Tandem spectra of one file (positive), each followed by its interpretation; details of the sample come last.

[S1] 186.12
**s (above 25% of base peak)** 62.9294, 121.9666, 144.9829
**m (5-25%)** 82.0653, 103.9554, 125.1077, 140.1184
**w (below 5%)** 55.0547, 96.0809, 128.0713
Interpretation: Low-mass fragments fit 125.1077 C7H13N2+. RT = 8.0 min

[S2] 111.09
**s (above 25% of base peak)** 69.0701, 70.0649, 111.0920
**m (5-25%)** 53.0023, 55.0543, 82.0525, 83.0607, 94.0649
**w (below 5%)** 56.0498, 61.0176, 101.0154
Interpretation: Low-mass fragments fit 94.0649 C6H8N+, 83.0607 C4H7N2+, 70.0649 C4H8N+, 69.0701 C5H9+, 56.0498 C3H6N+, 55.0543 C4H7+. Often a marker: 70.0649 (proline immonium); isomers are possible. RT = 7.5 min

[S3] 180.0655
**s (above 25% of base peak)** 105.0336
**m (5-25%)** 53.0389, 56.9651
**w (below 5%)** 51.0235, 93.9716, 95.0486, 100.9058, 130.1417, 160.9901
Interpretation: Low-mass fragments fit 53.0389 C4H5+. RT = 6.2 min

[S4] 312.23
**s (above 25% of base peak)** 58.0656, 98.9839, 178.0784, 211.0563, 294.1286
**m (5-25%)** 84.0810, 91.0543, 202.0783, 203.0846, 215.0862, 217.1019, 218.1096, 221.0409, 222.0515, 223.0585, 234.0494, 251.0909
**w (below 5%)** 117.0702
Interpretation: Low-mass fragments fit 91.0543 C7H7+, 84.0810 C5H10N+, 58.0656 C3H8N+. RT = 6.9 min

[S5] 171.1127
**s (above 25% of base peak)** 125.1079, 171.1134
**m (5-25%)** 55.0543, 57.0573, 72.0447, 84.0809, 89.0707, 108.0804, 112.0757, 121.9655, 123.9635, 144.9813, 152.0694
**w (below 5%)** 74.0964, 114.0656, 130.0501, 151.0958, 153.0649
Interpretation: Low-mass fragments fit 112.0757 C6H10NO+, 108.0804 C7H10N+, 89.0707 C3H9N2O+, 84.0809 C5H10N+, 72.0447 C3H6NO+, 55.0543 C4H7+. RT = 6.0 min

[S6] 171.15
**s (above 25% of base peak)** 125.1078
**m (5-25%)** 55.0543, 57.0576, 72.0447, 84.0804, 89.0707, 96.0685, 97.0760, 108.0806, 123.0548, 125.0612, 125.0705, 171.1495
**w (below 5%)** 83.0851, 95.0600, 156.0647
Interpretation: Low-mass fragments fit 125.1078 C7H13N2+, 97.0760 C5H9N2+, 89.0707 C3H9N2O+, 84.0804 C5H10N+, 72.0447 C3H6NO+, 55.0543 C4H7+. RT = 7.7 min

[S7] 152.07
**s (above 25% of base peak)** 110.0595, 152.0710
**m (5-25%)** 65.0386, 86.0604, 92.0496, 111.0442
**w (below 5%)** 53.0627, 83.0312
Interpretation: Low-mass fragments fit 111.0442 C6H7O2+, 92.0496 C6H6N+, 86.0604 C4H8NO+, 65.0386 C5H5+. RT = 6.7 min

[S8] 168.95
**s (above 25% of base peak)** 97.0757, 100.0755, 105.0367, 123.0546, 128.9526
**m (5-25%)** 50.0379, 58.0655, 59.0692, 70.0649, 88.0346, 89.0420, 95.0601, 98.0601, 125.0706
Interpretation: No annotation. RT = 6.1 min

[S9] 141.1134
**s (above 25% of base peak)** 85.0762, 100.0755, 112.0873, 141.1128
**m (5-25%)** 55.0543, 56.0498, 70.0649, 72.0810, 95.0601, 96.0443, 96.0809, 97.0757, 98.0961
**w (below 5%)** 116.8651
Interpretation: Low-mass fragments fit 112.0873 C5H10N3+, 100.0755 C5H10NO+, 98.0961 C6H12N+, 97.0757 C5H9N2+, 96.0809 C6H10N+, 95.0601 C5H7N2+, 85.0762 C4H9N2+, 72.0810 C4H10N+, 70.0649 C4H8N+, 56.0498 C3H6N+. RT = 5.1 min

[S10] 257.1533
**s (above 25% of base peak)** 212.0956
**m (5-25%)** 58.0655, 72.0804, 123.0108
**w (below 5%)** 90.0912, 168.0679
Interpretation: Low-mass fragments fit 72.0804 C4H10N+, 58.0655 C3H8N+. RT = 7.5 min

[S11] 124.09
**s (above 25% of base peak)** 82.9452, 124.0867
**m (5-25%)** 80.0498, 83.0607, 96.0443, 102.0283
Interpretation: Unassigned. RT = 5.4 min

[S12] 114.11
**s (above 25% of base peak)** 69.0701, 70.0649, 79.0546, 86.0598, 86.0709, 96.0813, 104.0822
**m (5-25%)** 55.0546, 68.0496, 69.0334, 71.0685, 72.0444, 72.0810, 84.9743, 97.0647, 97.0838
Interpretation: Not annotated. RT = 5.2 min

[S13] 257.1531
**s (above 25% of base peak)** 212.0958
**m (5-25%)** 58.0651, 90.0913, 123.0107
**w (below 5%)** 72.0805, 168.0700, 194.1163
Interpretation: Low-mass fragments fit 90.0913 C4H12NO+, 58.0651 C3H8N+. RT = 5.7 min

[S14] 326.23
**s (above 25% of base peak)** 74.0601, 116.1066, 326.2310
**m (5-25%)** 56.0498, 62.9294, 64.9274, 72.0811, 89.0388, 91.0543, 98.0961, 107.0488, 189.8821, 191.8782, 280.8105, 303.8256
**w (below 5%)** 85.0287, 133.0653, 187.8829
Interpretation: Low-mass fragments fit 116.1066 C6H14NO+, 107.0488 C7H7O+, 98.0961 C6H12N+, 91.0543 C7H7+, 89.0388 C7H5+, 74.0601 C3H8NO+, 72.0811 C4H10N+, 56.0498 C3H6N+. RT = 7.2 min

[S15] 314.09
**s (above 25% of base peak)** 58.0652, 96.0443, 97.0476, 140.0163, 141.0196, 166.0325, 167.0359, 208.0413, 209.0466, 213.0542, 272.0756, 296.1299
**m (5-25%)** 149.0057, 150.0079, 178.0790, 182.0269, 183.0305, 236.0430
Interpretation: Low-mass fragments fit 96.0443 C5H6NO+, 58.0652 C3H8N+. RT = 7.4 min

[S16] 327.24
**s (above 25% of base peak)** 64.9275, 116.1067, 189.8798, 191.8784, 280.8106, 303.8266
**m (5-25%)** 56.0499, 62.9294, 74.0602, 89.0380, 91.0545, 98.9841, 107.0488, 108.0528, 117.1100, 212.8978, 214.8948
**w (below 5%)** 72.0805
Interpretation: Low-mass fragments fit 116.1067 C6H14NO+, 107.0488 C7H7O+, 91.0545 C7H7+, 74.0602 C3H8NO+, 56.0499 C3H6N+. RT = 7.2 min

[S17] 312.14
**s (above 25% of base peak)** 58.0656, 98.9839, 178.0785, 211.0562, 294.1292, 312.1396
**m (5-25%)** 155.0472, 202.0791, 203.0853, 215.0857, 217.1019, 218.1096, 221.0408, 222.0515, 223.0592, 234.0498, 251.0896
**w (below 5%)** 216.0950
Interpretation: Low-mass fragments fit 58.0656 C3H8N+. RT = 6.4 min

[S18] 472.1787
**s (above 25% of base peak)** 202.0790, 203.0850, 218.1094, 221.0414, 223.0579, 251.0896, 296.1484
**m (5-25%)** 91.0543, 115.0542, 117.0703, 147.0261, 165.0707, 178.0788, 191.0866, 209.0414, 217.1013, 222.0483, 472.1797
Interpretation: Low-mass fragments fit 117.0703 C9H9+, 115.0542 C9H7+, 91.0543 C7H7+. Often a marker: 91.0543 (benzyl or tropylium); isomers are possible. RT = 7.4 min

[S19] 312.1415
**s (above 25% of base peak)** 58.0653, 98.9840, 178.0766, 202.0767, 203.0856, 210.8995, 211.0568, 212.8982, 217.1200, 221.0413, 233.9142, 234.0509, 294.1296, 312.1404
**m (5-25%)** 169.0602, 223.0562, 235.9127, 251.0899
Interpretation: Low-mass fragments fit 58.0653 C3H8N+. RT = 7.4 min

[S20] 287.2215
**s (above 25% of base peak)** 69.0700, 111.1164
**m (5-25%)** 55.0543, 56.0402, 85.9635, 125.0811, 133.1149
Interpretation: Low-mass fragments fit 111.1164 C8H15+, 69.0700 C5H9+, 55.0543 C4H7+. RT = 6.0 min

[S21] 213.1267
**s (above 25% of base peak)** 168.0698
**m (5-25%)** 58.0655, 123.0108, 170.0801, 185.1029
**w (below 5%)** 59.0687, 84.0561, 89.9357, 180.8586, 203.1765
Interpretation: Unknown. RT = 7.0 min

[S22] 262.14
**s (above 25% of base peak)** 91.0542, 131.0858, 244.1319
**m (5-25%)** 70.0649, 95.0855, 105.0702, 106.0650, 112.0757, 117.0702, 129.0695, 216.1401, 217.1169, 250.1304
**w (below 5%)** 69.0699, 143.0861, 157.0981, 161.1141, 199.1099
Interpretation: Low-mass fragments fit 112.0757 C6H10NO+, 106.0650 C7H8N+, 105.0702 C8H9+, 95.0855 C7H11+, 91.0542 C7H7+, 70.0649 C4H8N+. Often a marker: 91.0542 (benzyl or tropylium), 70.0649 (proline immonium); isomers are possible. RT = 7.1 min

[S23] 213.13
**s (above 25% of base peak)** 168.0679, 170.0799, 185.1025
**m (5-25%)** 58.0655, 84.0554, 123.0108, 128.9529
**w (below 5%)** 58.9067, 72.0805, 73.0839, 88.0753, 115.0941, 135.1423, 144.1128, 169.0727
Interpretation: Unknown. RT = 6.5 min

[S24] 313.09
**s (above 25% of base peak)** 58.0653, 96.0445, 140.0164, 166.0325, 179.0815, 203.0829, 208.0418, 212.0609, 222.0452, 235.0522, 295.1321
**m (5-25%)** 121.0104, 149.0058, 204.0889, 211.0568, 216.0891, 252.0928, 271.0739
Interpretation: Low-mass fragments fit 96.0445 C5H6NO+, 58.0653 C3H8N+. RT = 7.2 min

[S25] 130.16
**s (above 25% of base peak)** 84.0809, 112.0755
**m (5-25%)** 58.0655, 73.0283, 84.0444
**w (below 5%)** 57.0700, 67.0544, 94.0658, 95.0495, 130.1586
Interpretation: Low-mass fragments fit 58.0655 C3H8N+. RT = 5.1 min

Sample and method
Organism or sample type: Homo sapiens
Acquired on: Q Exactive
Sample: extract: chloroform/methanol/water (1:3:1); clinical group: resistant hypertension patients; method: pHILIC, Q Exactive, positive mode MS/MS; material: urine; smoking: NonSmoker
Title: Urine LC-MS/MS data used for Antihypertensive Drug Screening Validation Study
